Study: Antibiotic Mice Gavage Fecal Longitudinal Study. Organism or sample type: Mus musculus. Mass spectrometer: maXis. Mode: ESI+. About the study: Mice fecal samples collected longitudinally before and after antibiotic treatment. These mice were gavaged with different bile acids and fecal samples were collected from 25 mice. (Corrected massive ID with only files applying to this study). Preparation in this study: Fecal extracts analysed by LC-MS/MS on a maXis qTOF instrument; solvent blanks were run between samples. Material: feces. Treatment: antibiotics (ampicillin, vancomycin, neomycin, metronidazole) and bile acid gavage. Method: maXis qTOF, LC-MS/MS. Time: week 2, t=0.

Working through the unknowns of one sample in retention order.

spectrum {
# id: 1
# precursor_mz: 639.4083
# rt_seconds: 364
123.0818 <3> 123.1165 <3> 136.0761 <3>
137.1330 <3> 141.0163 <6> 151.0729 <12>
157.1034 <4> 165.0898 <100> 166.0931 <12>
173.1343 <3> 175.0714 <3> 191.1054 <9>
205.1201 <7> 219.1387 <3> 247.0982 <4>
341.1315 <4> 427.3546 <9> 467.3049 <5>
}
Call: Ion formula C35H59O10+; adduct and structure open. A better scan would help confirm this.

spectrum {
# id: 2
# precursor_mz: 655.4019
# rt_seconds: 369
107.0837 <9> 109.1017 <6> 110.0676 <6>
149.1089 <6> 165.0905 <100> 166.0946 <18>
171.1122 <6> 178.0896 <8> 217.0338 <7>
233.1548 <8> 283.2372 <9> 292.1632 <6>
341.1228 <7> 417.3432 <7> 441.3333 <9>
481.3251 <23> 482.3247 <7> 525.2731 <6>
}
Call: Ion formula probably C35H59O11+. A better scan would help confirm this. Confidence 0.75.
Annotated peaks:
  109.1017 C8H13+
  165.0905 C10H13O2+
  217.0338 C8H9O7+
  233.1548 C15H21O2+
  341.1228 C16H21O8+

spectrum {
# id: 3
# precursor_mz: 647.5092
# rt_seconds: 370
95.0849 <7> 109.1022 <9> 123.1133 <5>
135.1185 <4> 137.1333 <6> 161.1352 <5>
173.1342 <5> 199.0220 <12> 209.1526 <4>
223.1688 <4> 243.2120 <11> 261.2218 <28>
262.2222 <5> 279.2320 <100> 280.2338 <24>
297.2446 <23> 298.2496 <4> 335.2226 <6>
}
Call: Ion formula probably C36H71O9+. Confidence 0.57.
Annotated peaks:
  95.0849 C7H11+
  137.1333 C10H17+
  209.1526 C13H21O2+
  223.1688 C14H23O2+
  243.2120 C18H27+
  261.2218 C18H29O+
  279.2320 C18H31O2+
  335.2226 C20H31O4+

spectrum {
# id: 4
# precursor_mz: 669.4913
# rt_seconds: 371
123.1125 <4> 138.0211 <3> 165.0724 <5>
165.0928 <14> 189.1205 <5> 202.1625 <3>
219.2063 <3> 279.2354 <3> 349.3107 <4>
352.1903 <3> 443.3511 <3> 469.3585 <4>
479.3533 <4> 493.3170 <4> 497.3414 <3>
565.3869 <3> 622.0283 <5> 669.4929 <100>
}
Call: Ion formula probably C36H70NaO9+. Another ion of the same compound would help confirm this.

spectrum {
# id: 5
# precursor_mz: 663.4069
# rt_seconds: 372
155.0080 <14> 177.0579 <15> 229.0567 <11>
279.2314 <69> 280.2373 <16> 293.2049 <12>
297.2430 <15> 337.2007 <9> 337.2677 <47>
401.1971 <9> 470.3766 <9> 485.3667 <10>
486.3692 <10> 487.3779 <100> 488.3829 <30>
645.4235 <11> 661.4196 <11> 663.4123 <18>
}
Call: Ion formula probably C35H60NaO10+. Confidence 0.80.
Annotated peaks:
  279.2314 C18H31O2+
  297.2430 C18H33O3+
  337.2007 C19H29O5+
  663.4123 precursor

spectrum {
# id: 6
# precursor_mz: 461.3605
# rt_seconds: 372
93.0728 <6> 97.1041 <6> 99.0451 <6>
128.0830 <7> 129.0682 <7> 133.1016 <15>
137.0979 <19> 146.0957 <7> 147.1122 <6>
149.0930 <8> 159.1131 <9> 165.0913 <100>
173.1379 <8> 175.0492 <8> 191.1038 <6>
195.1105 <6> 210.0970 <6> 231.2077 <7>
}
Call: [M+H]+ of C29H48O4; a weak lead is 13'-carboxy-alpha-tocopherol, Cc1c(C)c2c(c(C)c1O)CCC(C)(CCCC(C)CCCC(C)CCCC(C)C(=O)O)O2 or something close to it. Class: Prenol lipids. Confidence 0.50.
Chance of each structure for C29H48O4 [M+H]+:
  50% 13'-carboxy-alpha-tocopherol, Cc1c(C)c2c(c(C)c1O)CCC(C)(CCCC(C)CCCC(C)CCCC(C)C(=O)O)O2
  50% something else
Annotated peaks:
  133.1016 C10H13+
  165.0913 C10H13O2+

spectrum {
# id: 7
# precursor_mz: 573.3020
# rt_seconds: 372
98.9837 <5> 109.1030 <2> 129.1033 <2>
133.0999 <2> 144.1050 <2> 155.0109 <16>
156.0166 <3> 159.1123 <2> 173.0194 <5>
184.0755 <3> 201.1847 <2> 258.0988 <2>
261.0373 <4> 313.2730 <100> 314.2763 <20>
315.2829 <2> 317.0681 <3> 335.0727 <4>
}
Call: A weak lead: LPI 16:0, C25H49O12P, [M+H]+. A better scan would help confirm this. Confidence 0.67.
Annotated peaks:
  98.9837 H4O4P+
  155.0109 C3H8O5P+
  261.0373 C6H14O9P+
  313.2730 C19H37O3+

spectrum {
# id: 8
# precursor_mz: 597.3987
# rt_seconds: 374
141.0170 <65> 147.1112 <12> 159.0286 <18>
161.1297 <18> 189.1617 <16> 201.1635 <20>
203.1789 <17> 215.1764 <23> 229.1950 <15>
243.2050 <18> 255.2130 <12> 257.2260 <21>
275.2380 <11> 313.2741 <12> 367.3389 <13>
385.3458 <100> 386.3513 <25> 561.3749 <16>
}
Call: Ion formula C33H57O9+; adduct and structure open. A better scan would help confirm this. Confidence 0.93.
Annotated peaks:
  159.0286 C6H7O5+
  201.1635 C15H21+
  203.1789 C15H23+
  229.1950 C17H25+
  257.2260 C19H29+
  275.2380 C19H31O+
  313.2741 C19H37O3+
  385.3458 C27H45O+
  561.3749 C33H53O7+ loss of 2 H2O

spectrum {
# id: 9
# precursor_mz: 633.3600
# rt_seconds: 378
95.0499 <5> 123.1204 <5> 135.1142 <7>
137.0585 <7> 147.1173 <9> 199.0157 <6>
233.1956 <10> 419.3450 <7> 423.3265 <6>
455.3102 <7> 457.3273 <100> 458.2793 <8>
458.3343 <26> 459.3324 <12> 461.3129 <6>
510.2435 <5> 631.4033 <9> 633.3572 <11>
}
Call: Ion C33H54NaO10+, likely [M+Na]+ of C33H54O10; structure open. Confidence 0.77.
Annotated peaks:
  95.0499 C6H7O+
  147.1173 C11H15+
  423.3265 C29H43O2+
  455.3102 C27H44NaO4+
  457.3273 C27H46NaO4+
  458.3343 C27H47NaO4+•
  461.3129 C24H45O8+
  633.3572 precursor

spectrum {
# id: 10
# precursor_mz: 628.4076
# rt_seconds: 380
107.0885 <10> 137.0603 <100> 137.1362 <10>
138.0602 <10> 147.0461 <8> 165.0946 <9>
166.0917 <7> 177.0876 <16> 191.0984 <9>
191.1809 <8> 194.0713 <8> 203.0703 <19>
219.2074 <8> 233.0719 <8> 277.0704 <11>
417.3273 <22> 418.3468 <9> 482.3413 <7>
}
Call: Ion formula probably C33H58NO10+. Another ion of the same compound would help confirm this. Confidence 0.69.
Annotated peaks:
  137.0603 C8H9O2+
  203.0703 C12H11O3+
  277.0704 C14H13O6+
  418.3468 C30H44N+

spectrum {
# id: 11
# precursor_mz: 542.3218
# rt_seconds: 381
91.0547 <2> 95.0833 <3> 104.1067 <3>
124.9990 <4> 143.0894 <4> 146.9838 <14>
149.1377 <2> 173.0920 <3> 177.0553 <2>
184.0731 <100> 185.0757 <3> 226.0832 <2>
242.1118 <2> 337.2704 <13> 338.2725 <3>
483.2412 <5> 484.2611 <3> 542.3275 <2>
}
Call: Ion formula probably C26H50NNaO7P+. Class: Glycerophospholipids. Confidence 0.87.
Annotated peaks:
  146.9838 C4H4O4P+
  337.2704 C19H38NaO3+
  542.3275 precursor

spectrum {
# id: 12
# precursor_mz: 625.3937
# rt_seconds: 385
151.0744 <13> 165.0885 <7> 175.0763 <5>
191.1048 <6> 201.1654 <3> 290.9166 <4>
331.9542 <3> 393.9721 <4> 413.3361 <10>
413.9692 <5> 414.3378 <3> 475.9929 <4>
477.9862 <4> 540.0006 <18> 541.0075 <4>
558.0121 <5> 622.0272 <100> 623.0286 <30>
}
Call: Ion formula probably C34H57O10+. A better scan would help confirm this. Much of the strong signal is not assigned to this ion.

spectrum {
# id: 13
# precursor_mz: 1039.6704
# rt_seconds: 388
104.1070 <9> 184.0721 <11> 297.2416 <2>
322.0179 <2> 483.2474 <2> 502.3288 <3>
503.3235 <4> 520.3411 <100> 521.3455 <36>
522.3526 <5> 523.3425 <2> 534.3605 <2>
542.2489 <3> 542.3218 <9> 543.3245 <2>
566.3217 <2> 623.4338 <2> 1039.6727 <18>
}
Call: Ion formula probably C52H101N2O14P2+. Much of the strong signal is not assigned to this ion.

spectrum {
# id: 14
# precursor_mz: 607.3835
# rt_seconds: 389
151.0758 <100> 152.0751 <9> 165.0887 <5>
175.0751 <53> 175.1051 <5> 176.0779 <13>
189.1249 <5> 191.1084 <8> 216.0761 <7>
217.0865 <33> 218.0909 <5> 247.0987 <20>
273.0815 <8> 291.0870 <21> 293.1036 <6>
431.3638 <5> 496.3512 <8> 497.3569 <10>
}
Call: Ion formula probably C34H55O9+. A better scan would help confirm this. Confidence 0.78.
Annotated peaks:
  151.0758 C9H11O2+
  175.0751 C11H11O2+
  217.0865 C13H13O3+
  291.0870 C15H15O6+

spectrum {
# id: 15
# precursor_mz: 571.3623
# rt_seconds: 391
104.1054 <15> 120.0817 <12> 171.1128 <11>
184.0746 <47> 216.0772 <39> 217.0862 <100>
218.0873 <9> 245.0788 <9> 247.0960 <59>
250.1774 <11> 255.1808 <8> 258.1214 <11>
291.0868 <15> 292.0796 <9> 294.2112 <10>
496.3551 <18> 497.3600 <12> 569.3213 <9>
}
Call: Not annotated.

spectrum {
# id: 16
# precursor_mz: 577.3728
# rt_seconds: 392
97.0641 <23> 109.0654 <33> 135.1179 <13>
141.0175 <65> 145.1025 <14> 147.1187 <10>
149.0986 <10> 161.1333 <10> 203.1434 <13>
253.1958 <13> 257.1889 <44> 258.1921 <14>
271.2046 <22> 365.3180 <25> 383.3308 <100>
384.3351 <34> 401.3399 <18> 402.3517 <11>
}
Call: Ion C33H53O8+, likely [M+H]+ of C33H52O8; structure open. Class: Steroids and steroid derivatives. Confidence 0.83.
Annotated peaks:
  97.0641 C6H9O+
  109.0654 C7H9O+
  141.0175 C6H5O4+
  161.1333 C12H17+
  203.1434 C14H19O+
  253.1958 C19H25+
  257.1889 C18H25O+
  271.2046 C19H27O+
  365.3180 C27H41+
  383.3308 C27H43O+
  401.3399 C27H45O2+

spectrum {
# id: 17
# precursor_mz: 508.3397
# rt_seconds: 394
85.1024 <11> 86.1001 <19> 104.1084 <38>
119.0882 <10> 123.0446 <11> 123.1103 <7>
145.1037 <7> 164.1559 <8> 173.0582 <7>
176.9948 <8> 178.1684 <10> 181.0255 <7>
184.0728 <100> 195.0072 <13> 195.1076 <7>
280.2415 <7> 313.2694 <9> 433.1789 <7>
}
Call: Likely the lipid LPC 17:1 (C25H50NO7P, [M+H]+). Confidence 0.74.
Annotated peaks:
  123.0446 C7H7O2+
  173.0582 C4H14O5P+
  176.9948 C5H6O5P+
  181.0255 C5H10O5P+
  184.0728 C5H15NO4P+

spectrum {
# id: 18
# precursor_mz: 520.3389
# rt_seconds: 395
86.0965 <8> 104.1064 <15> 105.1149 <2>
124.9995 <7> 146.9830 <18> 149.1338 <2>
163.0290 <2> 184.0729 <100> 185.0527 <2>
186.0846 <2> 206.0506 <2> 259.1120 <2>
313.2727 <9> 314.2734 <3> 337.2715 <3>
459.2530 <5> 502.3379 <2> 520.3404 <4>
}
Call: A weak lead: LPC 18:2, C26H50NO7P, [M+H]+. Confidence 0.53.
Annotated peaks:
  86.0965 C5H12N+
  104.1064 C5H14NO+
  124.9995 C2H6O4P+
  184.0729 C5H15NO4P+
  313.2727 C19H37O3+
  520.3404 precursor

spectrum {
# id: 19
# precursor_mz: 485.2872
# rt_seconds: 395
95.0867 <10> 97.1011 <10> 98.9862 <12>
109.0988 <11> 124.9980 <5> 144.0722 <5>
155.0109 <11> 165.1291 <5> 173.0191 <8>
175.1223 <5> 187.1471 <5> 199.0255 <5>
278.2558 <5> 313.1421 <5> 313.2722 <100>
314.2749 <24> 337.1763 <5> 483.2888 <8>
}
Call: A weak lead: LPG 16:0, C22H45O9P, [M+H]+. A better scan would help confirm this. Confidence 0.70.
Annotated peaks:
  97.1011 C7H13+
  155.0109 C3H8O5P+
  187.1471 C14H19+
  313.1421 C12H26O7P+
  313.2722 C19H37O3+
  337.1763 C15H30O6P+

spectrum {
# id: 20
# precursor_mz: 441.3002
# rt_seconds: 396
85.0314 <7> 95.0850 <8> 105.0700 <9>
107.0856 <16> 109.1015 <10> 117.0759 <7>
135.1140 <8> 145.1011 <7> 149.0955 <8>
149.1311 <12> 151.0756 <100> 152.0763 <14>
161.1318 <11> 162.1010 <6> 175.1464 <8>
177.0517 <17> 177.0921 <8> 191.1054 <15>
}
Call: Ion formula probably C28H41O4+. Confidence 0.87.
Chance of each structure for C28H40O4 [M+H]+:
  19% 13'-carboxy-gamma-tocotrienol, CC(=CCCC(C)=CCCC1(C)CCc2cc(O)c(C)c(C)c2O1)CCC=C(C)C(=O)O
  17% CC(=CCCC(C)=CCCC1(C)CCc2c(C)c(O)cc(C)c2O1)CCC=C(C)C(=O)O
  64% something else
Annotated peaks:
  95.0850 C7H11+
  105.0700 C8H9+
  107.0856 C8H11+
  109.1015 C8H13+
  145.1011 C11H13+
  149.0955 C10H13O+
  151.0756 C9H11O2+
  161.1318 C12H17+
  191.1054 C12H15O2+

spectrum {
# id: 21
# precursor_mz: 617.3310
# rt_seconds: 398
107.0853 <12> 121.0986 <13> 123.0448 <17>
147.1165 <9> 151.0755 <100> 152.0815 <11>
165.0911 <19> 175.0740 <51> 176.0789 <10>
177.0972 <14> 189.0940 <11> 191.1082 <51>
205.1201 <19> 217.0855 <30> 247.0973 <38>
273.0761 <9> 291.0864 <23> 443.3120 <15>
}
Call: Ion formula probably C34H49O10+. Confidence 0.75.
Annotated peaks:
  107.0853 C8H11+
  123.0448 C7H7O2+
  147.1165 C11H15+
  151.0755 C9H11O2+
  165.0911 C10H13O2+
  217.0855 C13H13O3+
  247.0973 C14H15O4+
  273.0761 C15H13O5+
  291.0864 C15H15O6+

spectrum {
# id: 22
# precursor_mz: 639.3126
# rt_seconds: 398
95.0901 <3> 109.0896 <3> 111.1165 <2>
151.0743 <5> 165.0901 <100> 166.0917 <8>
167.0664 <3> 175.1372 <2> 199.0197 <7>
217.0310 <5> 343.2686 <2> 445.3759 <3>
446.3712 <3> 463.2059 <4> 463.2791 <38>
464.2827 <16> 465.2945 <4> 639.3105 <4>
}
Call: Ion formula probably C34H48NaO10+. Confidence 0.60.
Annotated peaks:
  151.0743 C9H11O2+
  165.0901 C10H13O2+
  217.0310 C6H10NaO7+
  463.2791 C28H40NaO4+
  639.3105 precursor

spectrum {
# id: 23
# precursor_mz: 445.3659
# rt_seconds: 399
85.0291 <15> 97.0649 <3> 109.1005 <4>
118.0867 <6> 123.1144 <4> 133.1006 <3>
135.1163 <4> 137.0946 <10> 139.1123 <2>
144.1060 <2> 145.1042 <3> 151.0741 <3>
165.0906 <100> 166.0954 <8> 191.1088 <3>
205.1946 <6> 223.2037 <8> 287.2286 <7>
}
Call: Ion C29H49O3+, likely [M+H]+ of C29H48O3; structure open. Class: Prenol lipids. Confidence 0.75.
Annotated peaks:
  85.0291 C4H5O2+
  109.1005 C8H13+
  135.1163 C10H15+
  165.0906 C10H13O2+
  205.1946 C15H25+

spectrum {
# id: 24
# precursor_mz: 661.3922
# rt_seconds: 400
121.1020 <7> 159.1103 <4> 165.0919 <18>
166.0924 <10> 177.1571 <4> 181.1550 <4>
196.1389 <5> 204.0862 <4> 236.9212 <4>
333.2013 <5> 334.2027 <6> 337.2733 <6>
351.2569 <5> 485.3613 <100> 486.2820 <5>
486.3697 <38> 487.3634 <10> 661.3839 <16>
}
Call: Ion C35H58NaO10+, likely [M+Na]+ of C35H58O10; structure open. Confidence 0.86.
Annotated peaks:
  121.1020 C9H13+
  165.0919 C10H13O2+
  337.2733 C21H37O3+
  487.3634 C27H51O7+
  661.3839 precursor

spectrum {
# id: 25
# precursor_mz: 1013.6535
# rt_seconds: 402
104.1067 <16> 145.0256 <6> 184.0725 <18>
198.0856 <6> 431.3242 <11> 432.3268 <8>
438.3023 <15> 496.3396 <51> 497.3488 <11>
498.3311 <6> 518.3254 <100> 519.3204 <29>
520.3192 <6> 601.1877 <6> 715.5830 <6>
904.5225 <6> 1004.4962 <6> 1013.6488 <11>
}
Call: Ion formula probably C48H100N2NaO14P2+. Confidence 0.74.
Annotated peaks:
  104.1067 C5H14NO+
  432.3268 C30H42NO+
  1013.6488 precursor
